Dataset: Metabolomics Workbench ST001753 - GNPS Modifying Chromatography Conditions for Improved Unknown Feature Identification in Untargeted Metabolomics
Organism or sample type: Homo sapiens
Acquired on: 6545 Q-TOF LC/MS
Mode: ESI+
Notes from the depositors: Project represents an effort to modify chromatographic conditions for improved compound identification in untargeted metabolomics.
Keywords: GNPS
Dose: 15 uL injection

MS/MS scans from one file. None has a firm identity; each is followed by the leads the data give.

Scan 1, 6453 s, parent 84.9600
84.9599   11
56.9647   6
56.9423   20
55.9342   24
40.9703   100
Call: Likely inorganic or metal-containing ion. Estimated probability 0.80.

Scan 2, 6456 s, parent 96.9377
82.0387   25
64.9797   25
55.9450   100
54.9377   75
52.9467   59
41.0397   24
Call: Likely inorganic or metal-containing ion. Estimated probability 0.80.

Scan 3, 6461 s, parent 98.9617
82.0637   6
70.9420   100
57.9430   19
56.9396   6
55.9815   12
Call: Likely inorganic or metal-containing ion. Estimated probability 0.80.

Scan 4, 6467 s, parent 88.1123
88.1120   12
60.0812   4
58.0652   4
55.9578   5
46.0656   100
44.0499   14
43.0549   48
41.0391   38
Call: Likely formula C5H13N ([M+H]+, ion C5H14N+). Estimated probability 0.89.
Peak formulas, by exact mass: m/z 88.1120 precursor; m/z 58.0652 C3H8N+ (loss of C2H6); m/z 46.0656 C2H8N+ (loss of C3H6); m/z 44.0499 C2H6N+ (loss of C3H8); m/z 43.0549 C3H7+ (loss of C2H7N); m/z 41.0391 C3H5+ (loss of C2H9N)
Chance of each structure for C5H13N [M+H]+: N-ethylpropan-1-amine, CCCNCC 0.16; N,N-dimethylpropan-1-amine, CCCN(C)C 0.08; N-ethylpropan-2-amine, CCNC(C)C 0.04; methanidyl-methyl-propan-2-ylazanium, [CH2-][NH+](C)C(C)C 0.03; not listed 0.69

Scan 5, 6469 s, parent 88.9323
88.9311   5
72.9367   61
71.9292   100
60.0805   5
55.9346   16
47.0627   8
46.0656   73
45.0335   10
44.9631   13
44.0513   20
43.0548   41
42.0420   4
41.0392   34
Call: Reads as iron adduct ion (FeHO2+). Estimated probability 0.97.

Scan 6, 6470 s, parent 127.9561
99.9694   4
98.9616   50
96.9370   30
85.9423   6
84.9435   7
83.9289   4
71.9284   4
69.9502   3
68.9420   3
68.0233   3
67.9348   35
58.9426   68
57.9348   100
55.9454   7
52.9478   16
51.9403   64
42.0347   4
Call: Likely inorganic or metal-containing ion. Estimated probability 0.80.

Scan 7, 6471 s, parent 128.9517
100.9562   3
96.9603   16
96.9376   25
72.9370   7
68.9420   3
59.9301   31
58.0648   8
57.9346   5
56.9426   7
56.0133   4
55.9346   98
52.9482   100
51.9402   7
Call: Likely inorganic or metal-containing ion. Estimated probability 0.80.

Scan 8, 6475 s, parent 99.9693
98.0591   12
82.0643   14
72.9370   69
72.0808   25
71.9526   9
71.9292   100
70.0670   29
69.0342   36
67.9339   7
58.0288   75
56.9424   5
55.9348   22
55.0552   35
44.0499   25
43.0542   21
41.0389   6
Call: Unassigned.

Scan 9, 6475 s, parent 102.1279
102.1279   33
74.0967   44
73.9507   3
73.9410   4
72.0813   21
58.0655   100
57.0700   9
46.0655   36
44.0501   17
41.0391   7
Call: [M+H]+ of C6H15N, probably Triethylamine, CCN(CC)CC. Estimated probability 0.80.
Peak formulas, by exact mass: m/z 102.1279 precursor; m/z 74.0967 C4H12N+ (loss of C2H4); m/z 72.0813 C4H10N+ (loss of C2H6); m/z 58.0655 C3H8N+ (loss of C3H8); m/z 57.0700 C4H9+ (loss of C2H7N); m/z 46.0655 C2H8N+ (loss of C4H8); m/z 44.0501 C2H6N+ (loss of C4H10); m/z 41.0391 C3H5+ (loss of C3H11N)
Chance of each structure for C6H15N [M+H]+: Triethylamine, CCN(CC)CC 0.80; not listed 0.20

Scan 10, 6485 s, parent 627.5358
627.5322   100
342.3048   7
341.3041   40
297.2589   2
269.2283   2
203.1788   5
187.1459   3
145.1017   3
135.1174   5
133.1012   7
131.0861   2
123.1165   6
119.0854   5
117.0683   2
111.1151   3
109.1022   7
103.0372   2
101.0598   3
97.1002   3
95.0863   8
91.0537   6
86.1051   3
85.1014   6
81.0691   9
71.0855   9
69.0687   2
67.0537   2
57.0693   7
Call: Tentative composition C41H71O4+. Estimated probability 0.54.
Peak formulas, by exact mass: m/z 627.5322 precursor; m/z 341.3041 C21H41O3+; m/z 203.1788 C15H23+; m/z 145.1017 C11H13+; m/z 135.1174 C10H15+; m/z 133.1012 C10H13+; m/z 131.0861 C10H11+; m/z 123.1165 C9H15+; m/z 119.0854 C9H11+; m/z 101.0598 C5H9O2+; m/z 97.1002 C7H13+; m/z 95.0863 C7H11+; m/z 91.0537 C7H7+; m/z 85.1014 C6H13+; m/z 81.0691 C6H9+; m/z 71.0855 C5H11+; m/z 67.0537 C5H7+; m/z 57.0693 C4H9+

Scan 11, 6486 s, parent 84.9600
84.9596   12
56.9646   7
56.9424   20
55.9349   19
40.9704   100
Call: Likely inorganic or metal-containing ion. Estimated probability 0.80.

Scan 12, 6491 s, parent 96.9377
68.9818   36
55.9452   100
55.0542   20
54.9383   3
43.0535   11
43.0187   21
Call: Likely inorganic or metal-containing ion. Estimated probability 0.80.

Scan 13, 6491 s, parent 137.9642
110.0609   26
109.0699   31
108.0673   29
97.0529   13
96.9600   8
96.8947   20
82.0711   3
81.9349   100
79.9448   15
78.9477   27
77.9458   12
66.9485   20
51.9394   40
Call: Likely inorganic or metal-containing ion. Estimated probability 0.65.

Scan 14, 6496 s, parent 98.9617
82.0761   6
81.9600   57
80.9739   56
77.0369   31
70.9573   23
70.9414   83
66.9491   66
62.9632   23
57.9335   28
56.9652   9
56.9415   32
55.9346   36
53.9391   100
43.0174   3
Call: Likely inorganic or metal-containing ion. Estimated probability 0.80.

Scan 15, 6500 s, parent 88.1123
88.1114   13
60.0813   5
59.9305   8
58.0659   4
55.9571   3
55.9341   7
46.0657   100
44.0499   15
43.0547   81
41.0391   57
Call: Likely formula C5H13N ([M+H]+, ion C5H14N+). Estimated probability 0.89.
Peak formulas, by exact mass: m/z 88.1114 precursor; m/z 60.0813 C3H10N+ (loss of C2H4); m/z 46.0657 C2H8N+ (loss of C3H6); m/z 44.0499 C2H6N+ (loss of C3H8); m/z 43.0547 C3H7+ (loss of C2H7N); m/z 41.0391 C3H5+ (loss of C2H9N)
Chance of each structure for C5H13N [M+H]+: N-ethylpropan-1-amine, CCCNCC 0.16; N,N-dimethylpropan-1-amine, CCCN(C)C 0.08; N-ethylpropan-2-amine, CCNC(C)C 0.04; methanidyl-methyl-propan-2-ylazanium, [CH2-][NH+](C)C(C)C 0.03; not listed 0.69

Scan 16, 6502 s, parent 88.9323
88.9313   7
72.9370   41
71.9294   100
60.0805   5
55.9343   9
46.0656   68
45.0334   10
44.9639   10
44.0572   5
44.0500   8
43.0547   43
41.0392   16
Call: Reads as iron adduct ion (FeHO2+). Estimated probability 0.97.

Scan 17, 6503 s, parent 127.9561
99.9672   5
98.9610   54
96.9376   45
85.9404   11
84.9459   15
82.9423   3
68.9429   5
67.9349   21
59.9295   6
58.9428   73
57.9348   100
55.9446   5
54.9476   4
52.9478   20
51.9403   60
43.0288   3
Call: Likely inorganic or metal-containing ion. Estimated probability 0.80.

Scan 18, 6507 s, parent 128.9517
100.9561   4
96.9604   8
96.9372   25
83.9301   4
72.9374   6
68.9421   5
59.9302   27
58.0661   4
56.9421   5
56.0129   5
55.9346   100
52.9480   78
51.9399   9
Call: Likely inorganic or metal-containing ion. Estimated probability 0.80.

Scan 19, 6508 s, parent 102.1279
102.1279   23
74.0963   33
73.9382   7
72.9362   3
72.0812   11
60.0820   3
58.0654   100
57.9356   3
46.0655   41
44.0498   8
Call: [M+H]+ of C6H15N, probably Triethylamine, CCN(CC)CC. Estimated probability 0.80.
Peak formulas, by exact mass: m/z 102.1279 precursor; m/z 74.0963 C4H12N+ (loss of C2H4); m/z 72.0812 C4H10N+ (loss of C2H6); m/z 58.0654 C3H8N+ (loss of C3H8); m/z 46.0655 C2H8N+ (loss of C4H8); m/z 44.0498 C2H6N+ (loss of C4H10)
Chance of each structure for C6H15N [M+H]+: Triethylamine, CCN(CC)CC 0.80; not listed 0.20
